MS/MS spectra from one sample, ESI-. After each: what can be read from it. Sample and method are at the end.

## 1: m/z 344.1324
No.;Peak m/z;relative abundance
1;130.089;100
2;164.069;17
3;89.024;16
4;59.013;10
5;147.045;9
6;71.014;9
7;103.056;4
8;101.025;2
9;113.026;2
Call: Composition C15H22NO8-; not identified further. A better scan would help confirm this. Eluted at 4.4 min.

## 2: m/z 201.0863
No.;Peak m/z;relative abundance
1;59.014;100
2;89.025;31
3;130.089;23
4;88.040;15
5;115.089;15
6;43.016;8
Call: Likely formula C8H14N2O4 ([M-H]-, ion C8H13N2O4-). Class: Carboxylic acids and derivatives. A better scan would help confirm this. The spectrum may be mixed. Eluted at 4.4 min.
Annotated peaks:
- 59.014: C2H3O2-
- 88.040: C3H6NO2-
- 89.025: C3H5O3-
- 115.089: C5H11N2O- loss of C3H2O3
Candidates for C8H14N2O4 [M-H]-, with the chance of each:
- 2-[[(2S)-2-acetamidopropanoyl]amino]propanoic acid, CC(=O)NC(C)C(=O)NC(C)C(=O)O (0.33)
- 2-[acetyl-[(2S)-2-aminopropanoyl]amino]propanoic acid, CC(=O)N(C(=O)C(C)N)C(C)C(=O)O (0.17)
- not listed (0.50)

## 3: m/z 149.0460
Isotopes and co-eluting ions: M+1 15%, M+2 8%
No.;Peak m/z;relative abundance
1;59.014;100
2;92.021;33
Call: Ion formula probably C5H9O5-. This ion alone may not settle the call. Eluted at 4.4 min.
Annotated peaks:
- 59.014: C2H3O2- loss of C3H6O3

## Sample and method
Sample origin: Homo sapiens
MS platform: ABI Sciex 6600 TripleTOF
Preparation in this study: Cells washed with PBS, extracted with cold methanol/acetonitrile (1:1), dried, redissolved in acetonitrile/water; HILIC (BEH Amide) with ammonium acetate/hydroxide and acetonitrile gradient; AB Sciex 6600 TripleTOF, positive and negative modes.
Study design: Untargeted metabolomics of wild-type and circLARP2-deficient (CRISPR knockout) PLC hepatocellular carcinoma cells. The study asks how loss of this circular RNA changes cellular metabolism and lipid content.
Genotype: circLARP2 knockout
Strain: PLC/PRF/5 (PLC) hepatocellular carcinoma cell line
Material: Cultured cells
Sample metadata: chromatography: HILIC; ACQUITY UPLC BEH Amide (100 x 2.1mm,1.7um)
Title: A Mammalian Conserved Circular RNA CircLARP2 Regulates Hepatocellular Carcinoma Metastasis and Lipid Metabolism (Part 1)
